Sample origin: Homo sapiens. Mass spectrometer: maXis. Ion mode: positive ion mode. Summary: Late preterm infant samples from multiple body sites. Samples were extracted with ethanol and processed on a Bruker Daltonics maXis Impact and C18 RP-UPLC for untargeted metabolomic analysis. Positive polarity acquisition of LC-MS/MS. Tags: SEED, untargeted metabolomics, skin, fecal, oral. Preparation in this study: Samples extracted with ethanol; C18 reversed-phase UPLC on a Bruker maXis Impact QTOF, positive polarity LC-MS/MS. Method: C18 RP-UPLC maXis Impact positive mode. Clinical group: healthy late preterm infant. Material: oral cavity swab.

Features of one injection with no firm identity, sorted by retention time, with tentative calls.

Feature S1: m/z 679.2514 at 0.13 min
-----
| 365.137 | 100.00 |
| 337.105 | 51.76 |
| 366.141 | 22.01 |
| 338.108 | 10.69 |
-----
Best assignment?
Formula candidates: C40H39O10+, score 0.12. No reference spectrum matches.

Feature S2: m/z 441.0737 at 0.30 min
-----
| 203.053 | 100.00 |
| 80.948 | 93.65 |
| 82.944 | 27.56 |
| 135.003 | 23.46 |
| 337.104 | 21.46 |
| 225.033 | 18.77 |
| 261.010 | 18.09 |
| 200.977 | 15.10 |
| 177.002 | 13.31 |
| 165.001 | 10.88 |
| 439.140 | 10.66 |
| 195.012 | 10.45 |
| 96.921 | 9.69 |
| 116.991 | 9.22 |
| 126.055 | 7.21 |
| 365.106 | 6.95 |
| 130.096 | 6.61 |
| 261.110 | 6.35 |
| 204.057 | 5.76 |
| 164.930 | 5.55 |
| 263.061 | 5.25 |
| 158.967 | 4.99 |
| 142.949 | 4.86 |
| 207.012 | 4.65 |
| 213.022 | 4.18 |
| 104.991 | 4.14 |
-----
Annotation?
Losses from the precursor: C6H12O6 to 261.010. Small ions: 130.096 C5H12N3O+. Formula: undetermined. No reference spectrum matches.

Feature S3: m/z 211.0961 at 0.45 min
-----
| 105.034 | 100.00 | [C7H5O+ benzoyl]
| 149.060 | 41.75 | [C9H9O2+]
| 126.055 | 31.27 |
| 95.048 | 12.32 | [C6H7O+]
| 77.039 | 9.05 | [C6H5+ phenyl]
| 150.060 | 4.29 |
| 127.060 | 4.09 |
-----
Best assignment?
Likely 2-(2-Hydroxyethoxy)ethyl benzoate, O=C(OCCOCCO)c1ccccc1 (C11H14O4, [M+H]+). Class: Benzene and substituted derivatives. (p = 0.73).
Structure candidates for C11H14O4 [M+H]+, most likely first: 2-(2-Hydroxyethoxy)ethyl benzoate, O=C(OCCOCCO)c1ccccc1 73%; other 27%

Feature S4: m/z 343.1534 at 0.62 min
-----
| 105.033 | 100.00 | [C7H5O+]
| 163.075 | 97.46 | [C10H11O2+]
| 164.078 | 10.30 |
| 106.037 | 7.93 |
-----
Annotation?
Tentatively Di(propylene glycol) dibenzoate, CC(COCC(C)OC(=O)c1ccccc1)OC(=O)c1ccccc1 (C20H22O5, [M+H]+). Class: Benzene and substituted derivatives. (p = 0.61).
Structure candidates for C20H22O5 [M+H]+, most likely first: Di(propylene glycol) dibenzoate, CC(COCC(C)OC(=O)c1ccccc1)OC(=O)c1ccccc1 61%; 2-(2-benzoyloxypropoxy)propyl benzoate, CC(COC(=O)c1ccccc1)OCC(C)OC(=O)c1ccccc1 11%; 3-(3-benzoyloxypropoxy)propyl benzoate, O=C(OCCCOCCCOC(=O)c1ccccc1)c1ccccc1 10%; 2-(1-benzoyloxypropan-2-yloxy)propyl benzoate, CC(COC(=O)c1ccccc1)OC(C)COC(=O)c1ccccc1 9%; other 9%

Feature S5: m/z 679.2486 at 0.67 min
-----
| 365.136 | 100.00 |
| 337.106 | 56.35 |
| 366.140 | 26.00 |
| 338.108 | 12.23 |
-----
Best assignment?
Formula candidates: C29H43O18+, score 0.21. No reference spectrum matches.

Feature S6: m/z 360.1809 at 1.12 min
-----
| 163.076 | 100.00 | [C10H11O2+]
| 105.033 | 73.05 | [C7H5O+]
| 164.078 | 11.27 |
| 217.074 | 6.96 |
| 106.036 | 5.94 |
| 149.059 | 5.89 | [C9H9O2+]
-----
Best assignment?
Tentatively Di(propylene glycol) dibenzoate, CC(COCC(C)OC(=O)c1ccccc1)OC(=O)c1ccccc1 (C20H22O5, [M+NH4]+). Class: Benzene and substituted derivatives. (p = 0.63).
Structure candidates for C20H22O5 [M+NH4]+, most likely first: Di(propylene glycol) dibenzoate, CC(COCC(C)OC(=O)c1ccccc1)OC(=O)c1ccccc1 63%; 2-(2-benzoyloxypropoxy)propyl benzoate, CC(COC(=O)c1ccccc1)OCC(C)OC(=O)c1ccccc1 14%; 2-(1-benzoyloxypropan-2-yloxy)propyl benzoate, CC(COC(=O)c1ccccc1)OC(C)COC(=O)c1ccccc1 6%; 3-(3-benzoyloxypropoxy)propyl benzoate, O=C(OCCCOCCCOC(=O)c1ccccc1)c1ccccc1 4%; other 13%

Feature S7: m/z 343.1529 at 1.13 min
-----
| 105.033 | 100.00 | [C7H5O+]
| 163.075 | 96.00 | [C10H11O2+]
| 183.100 | 13.15 | [C10H15O3+]
| 164.079 | 7.81 |
| 106.036 | 7.27 |
| 181.082 | 6.45 |
-----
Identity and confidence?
Tentatively Di(propylene glycol) dibenzoate, CC(COCC(C)OC(=O)c1ccccc1)OC(=O)c1ccccc1 (C20H22O5, [M+H]+). Class: Benzene and substituted derivatives. (p = 0.60).
Structure candidates for C20H22O5 [M+H]+, most likely first: Di(propylene glycol) dibenzoate, CC(COCC(C)OC(=O)c1ccccc1)OC(=O)c1ccccc1 60%; 2-(2-benzoyloxypropoxy)propyl benzoate, CC(COC(=O)c1ccccc1)OCC(C)OC(=O)c1ccccc1 11%; 3-(3-benzoyloxypropoxy)propyl benzoate, O=C(OCCCOCCCOC(=O)c1ccccc1)c1ccccc1 10%; 2-(1-benzoyloxypropan-2-yloxy)propyl benzoate, CC(COC(=O)c1ccccc1)OC(C)COC(=O)c1ccccc1 9%; other 10%

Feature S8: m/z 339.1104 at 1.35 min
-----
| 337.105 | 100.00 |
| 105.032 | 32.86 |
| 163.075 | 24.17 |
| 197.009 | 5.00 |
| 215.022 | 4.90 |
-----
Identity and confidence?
Tentatively Diethylene glycol dibenzoate, O=C(OCCOCCOC(=O)c1ccccc1)c1ccccc1 (C18H18O5, [M+Na]+). The selected precursor is its M+2 isotope peak. (p = 0.66)

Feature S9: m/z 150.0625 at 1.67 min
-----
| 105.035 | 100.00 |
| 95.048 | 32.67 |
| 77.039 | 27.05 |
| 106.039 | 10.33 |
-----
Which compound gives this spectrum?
Composition C9H9O2+; not identified further. The selected precursor is its M+1 isotope peak. (p = 0.96)

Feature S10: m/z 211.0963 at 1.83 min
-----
| 105.033 | 100.00 | [C7H5O+ benzoyl]
| 149.059 | 48.14 | [C9H9O2+]
| 77.039 | 10.76 | [C6H5+ phenyl]
| 84.958 | 8.10 |
| 95.049 | 5.92 | [C6H7O+]
| 106.038 | 4.13 |
-----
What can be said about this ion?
Likely 2-(2-Hydroxyethoxy)ethyl benzoate, O=C(OCCOCCO)c1ccccc1 (C11H14O4, [M+H]+). Class: Benzene and substituted derivatives. (p = 0.74).
Structure candidates for C11H14O4 [M+H]+, most likely first: 2-(2-Hydroxyethoxy)ethyl benzoate, O=C(OCCOCCO)c1ccccc1 74%; other 26%

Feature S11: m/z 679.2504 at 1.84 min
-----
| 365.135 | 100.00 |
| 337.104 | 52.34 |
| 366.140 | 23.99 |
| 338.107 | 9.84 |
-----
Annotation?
Formula candidates: C29H43O18+, score 0.10. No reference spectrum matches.

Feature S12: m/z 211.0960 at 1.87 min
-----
| 105.034 | 100.00 | [C7H5O+ benzoyl]
| 149.060 | 38.62 | [C9H9O2+]
| 95.047 | 19.71 |
| 106.035 | 12.81 |
| 84.959 | 8.67 |
| 77.037 | 5.55 | [C6H5+ phenyl]
-----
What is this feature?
Likely 2-(2-Hydroxyethoxy)ethyl benzoate, O=C(OCCOCCO)c1ccccc1 (C11H14O4, [M+H]+). Class: Benzene and substituted derivatives. (p = 0.73).
Structure candidates for C11H14O4 [M+H]+, most likely first: 2-(2-Hydroxyethoxy)ethyl benzoate, O=C(OCCOCCO)c1ccccc1 73%; other 27%

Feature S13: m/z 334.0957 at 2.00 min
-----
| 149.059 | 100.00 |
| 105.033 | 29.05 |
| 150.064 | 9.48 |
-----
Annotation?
Formula: undetermined. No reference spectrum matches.

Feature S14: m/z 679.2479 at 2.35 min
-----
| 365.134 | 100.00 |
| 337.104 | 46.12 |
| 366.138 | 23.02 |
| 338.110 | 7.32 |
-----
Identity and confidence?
Formula candidates: C29H43O18+, score 0.21. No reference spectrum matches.

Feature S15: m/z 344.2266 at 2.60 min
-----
| 163.074 | 100.00 | [C10H11O2+]
| 105.033 | 93.95 | [C7H5O+]
| 89.059 | 41.02 | [C4H9O2+]
| 133.085 | 34.81 | [C6H13O3+]
| 164.079 | 13.60 |
| 177.113 | 13.21 | [C8H17O4+]
| 106.037 | 7.25 |
| 149.057 | 4.36 |
| 327.200 | 4.18 | [C14H31O8+]
-----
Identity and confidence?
Likely heptaethylene glycol, OCCOCCOCCOCCOCCOCCOCCO (C14H30O8, [M+NH4]+). Class: Organooxygen compounds. (p = 0.89).
Structure candidates for C14H30O8 [M+NH4]+, most likely first: heptaethylene glycol, OCCOCCOCCOCCOCCOCCOCCO 89%; other 11%
